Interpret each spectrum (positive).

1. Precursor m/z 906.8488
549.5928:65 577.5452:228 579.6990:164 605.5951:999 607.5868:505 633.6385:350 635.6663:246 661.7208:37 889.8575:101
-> Best ion formula, uncertain: C57H112NO6+. tR 29.3 min.

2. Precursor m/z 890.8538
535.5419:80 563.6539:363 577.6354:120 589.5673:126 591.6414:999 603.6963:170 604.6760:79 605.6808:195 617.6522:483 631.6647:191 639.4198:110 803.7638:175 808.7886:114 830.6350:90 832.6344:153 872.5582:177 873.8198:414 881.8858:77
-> Best ion formula, uncertain: C57H112NO5+. tR 29.4 min.

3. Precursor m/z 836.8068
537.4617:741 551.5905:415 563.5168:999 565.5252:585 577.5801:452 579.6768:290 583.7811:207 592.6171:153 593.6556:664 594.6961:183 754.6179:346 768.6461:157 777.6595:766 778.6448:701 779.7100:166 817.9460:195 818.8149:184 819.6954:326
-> Best ion formula, uncertain: C53H106NO5+. A better scan would help confirm this. tR 29.4 min.

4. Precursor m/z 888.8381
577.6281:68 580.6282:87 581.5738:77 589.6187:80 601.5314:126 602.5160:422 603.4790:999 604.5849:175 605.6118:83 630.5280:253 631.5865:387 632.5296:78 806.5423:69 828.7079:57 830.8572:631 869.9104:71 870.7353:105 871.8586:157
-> Best ion formula, uncertain: C57H110NO5+. A better scan would help confirm this. tR 29.3 min.

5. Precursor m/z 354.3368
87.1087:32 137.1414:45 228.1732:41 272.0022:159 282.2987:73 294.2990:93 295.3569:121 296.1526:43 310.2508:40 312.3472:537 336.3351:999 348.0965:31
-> Best ion formula, uncertain: C22H44NO2+. Some main peaks are unassigned, so the spectrum may be mixed. tR 29.4 min.

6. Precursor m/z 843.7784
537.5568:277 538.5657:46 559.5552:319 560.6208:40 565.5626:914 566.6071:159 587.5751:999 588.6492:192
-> Best ion formula, uncertain: C53H104NaO5+. Another ion of the same compound would help confirm this. tR 29.5 min.

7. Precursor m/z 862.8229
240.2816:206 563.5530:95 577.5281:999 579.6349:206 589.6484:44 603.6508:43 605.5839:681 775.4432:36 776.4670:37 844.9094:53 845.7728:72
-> Best ion formula, uncertain: C55H108NO5+. tR 29.3 min.

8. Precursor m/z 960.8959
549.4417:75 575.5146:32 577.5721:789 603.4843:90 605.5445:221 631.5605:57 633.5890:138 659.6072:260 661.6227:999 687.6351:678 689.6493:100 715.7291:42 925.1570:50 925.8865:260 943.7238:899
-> Composition C61H118NO6+; not identified further. tR 29.5 min.

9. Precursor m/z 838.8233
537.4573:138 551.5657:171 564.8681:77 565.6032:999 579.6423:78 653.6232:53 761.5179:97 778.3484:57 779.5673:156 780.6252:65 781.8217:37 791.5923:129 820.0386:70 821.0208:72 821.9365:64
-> Best ion formula, uncertain: C53H108NO5+. A better scan would help confirm this. tR 29.5 min.

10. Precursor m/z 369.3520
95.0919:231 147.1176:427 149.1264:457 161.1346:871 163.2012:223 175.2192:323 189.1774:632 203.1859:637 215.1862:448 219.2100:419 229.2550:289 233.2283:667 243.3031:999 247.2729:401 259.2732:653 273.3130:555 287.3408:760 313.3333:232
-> Composition C27H45+; not identified further. A better scan would help confirm this. Some main peaks are unassigned, so the spectrum may be mixed. tR 29.2 min.

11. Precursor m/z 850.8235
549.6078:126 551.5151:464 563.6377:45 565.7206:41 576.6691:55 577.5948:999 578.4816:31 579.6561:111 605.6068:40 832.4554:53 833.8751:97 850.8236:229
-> Best ion formula, uncertain: C54H108NO5+. A better scan would help confirm this. tR 29.2 min.

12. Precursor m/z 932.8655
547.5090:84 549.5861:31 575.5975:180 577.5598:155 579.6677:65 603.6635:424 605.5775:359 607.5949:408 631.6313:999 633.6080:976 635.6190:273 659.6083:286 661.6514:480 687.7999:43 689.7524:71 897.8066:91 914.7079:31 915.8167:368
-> Best ion formula, uncertain: C59H114NO6+. tR 29.2 min.

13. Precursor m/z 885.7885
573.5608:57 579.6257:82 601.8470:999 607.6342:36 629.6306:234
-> Composition C55H106NaO6+; not identified further. A better scan would help confirm this. Some main peaks are unassigned, so the spectrum may be mixed. tR 29.2 min.

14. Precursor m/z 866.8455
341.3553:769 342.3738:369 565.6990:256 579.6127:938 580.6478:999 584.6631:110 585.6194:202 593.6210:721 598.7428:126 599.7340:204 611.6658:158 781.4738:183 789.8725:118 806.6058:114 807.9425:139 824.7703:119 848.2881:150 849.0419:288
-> Best ion formula, uncertain: C55H110NO5+. What was isolated is the M+2 isotope of that ion. tR 29.5 min.

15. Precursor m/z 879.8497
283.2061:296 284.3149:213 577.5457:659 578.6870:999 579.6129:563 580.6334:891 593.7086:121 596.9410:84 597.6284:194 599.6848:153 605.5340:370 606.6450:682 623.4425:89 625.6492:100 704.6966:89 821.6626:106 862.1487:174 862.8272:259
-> Best ion formula, uncertain: C55H111N2O5+. Another ion of the same compound would help confirm this. tR 29.5 min.

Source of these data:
Organism or sample type: Homo sapiens
MS platform: LTQ Orbitrap Velos
This injection: strain: HEK293T; time: 48 h; material: cells; treatment: viral protein ORF3a plasmid
Title: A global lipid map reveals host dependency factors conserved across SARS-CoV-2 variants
